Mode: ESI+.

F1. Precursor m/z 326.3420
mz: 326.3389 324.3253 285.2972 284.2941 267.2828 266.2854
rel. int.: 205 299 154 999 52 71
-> Ion C21H44NO+, likely [M+H]+ of C21H43NO; structure open. It comes off at 591 s.
Annotated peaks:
  326.3389 = C21H44NO+ precursor
  284.2941 = C18H38NO+ (C3H6 lost)

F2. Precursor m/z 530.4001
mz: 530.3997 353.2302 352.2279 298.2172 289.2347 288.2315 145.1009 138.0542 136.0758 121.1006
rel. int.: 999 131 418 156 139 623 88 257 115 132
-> Tentative formulas, best first: C36H52NO2+, score 0.64. Assuming C36H52NO2+: peaks explained: 352.2279 C23H30NO2+, 298.2172 C20H28NO+, 288.2315 C19H30NO+, 145.1009 C11H13+, 138.0542 C7H8NO2+, 136.0758 C8H10NO+, 121.1006 C9H13+. It comes off at 612 s.

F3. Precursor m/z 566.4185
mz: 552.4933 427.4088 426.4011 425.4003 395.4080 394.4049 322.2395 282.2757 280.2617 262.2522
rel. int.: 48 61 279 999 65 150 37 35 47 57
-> Ion C34H57NNaO4+, likely [M+Na]+ of C34H57NO4; structure open. Likely class: Prenol lipids. Another ion of the same compound would help confirm this. It comes off at 577 s.
Annotated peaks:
  425.4003 = C27H53O3+
  394.4049 = C26H52NO+
  280.2617 = C16H35NNaO+
  262.2522 = C18H32N+

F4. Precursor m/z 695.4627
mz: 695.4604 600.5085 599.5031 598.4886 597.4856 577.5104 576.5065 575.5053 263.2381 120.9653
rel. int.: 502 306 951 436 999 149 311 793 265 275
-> Ion C37H69NaO8P+, likely [M+Na]+ of C37H69O8P; structure open. It comes off at 589 s.

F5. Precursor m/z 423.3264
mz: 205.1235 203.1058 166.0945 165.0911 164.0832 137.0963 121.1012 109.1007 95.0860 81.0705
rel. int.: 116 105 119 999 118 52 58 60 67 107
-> Ion formula probably C29H43O2+. It comes off at 607 s.
Annotated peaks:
  203.1058 = C13H15O2+
  165.0911 = C10H13O2+
  164.0832 = C10H12O2+•
  137.0963 = C9H13O+
  121.1012 = C9H13+
  109.1007 = C8H13+
  95.0860 = C7H11+
  81.0705 = C6H9+
Possible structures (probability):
  7% Vatiquinone, CC(C)=CCCC(C)=CCCC(C)=CCCC(C)(O)CCC1=C(C)C(=O)C(C)=C(C)C1=O as [M+H-H2O]+
  6% CC(C=CC1C(C)CCCC1(C)C)=CC=CC1(C)CCc2c(C)c(O)c(C)c(C)c2O1 as [M+H]+
  4% CC(C)=CCCC(C)=CCCC(C)=CC=CC1(C)CCc2c(C)c(O)c(C)c(C)c2O1 as [M+H]+ (in silico)
  83% none of these

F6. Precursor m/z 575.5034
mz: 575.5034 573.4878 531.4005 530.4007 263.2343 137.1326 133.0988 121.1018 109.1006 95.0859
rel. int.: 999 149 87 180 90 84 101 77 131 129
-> Ion formula probably C37H67O4+. It comes off at 614 s.

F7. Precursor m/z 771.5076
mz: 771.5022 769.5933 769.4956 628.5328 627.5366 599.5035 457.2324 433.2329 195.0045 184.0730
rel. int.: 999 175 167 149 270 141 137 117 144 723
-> Not annotated. It comes off at 606 s.

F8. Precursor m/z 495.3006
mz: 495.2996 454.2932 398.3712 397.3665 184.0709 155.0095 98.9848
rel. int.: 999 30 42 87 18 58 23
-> The ion is C29H45NaO3P+. Another ion of the same compound would help confirm this. It comes off at 588 s.

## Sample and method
Source given for the study: food metagenome
Mass spectrometer: maXis
Study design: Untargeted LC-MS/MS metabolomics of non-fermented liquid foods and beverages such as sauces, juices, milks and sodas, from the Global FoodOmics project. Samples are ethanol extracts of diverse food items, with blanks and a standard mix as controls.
Preparation in this study: Standard ethanol extraction of liquid foods; C18 reversed-phase UHPLC on a Bruker maXis Impact, positive polarity data-dependent MS/MS.
Run details: material: Carrot_juice; method: C18 RP-UHPLC, positive mode, maXis Impact; extract: ethanol
Dataset: GFOP - Food - Plate8 normalLQ
